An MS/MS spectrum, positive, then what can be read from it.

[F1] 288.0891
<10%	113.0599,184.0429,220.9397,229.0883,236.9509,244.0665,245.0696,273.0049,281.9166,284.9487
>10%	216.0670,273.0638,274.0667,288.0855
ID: C15H14NO5+; most likely C15H13NO5 as [M+H]+. No structure assigned. A better scan would help confirm this. Elutes at 4.2 min.
Annotated peaks: m/z 113.0599 C6H9O2+ | m/z 216.0670 C12H10NO3+ | m/z 288.0855 precursor

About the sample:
Sample origin: Citrus sinensis
MS platform: maXis 4G
Preparation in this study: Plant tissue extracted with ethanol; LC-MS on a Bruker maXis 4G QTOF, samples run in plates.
Strain: Parson Brown
Hlb disease rating: 4.5
Genotype: rootstock: Sour Orange
Health: Sick
Material: Budwood
Study: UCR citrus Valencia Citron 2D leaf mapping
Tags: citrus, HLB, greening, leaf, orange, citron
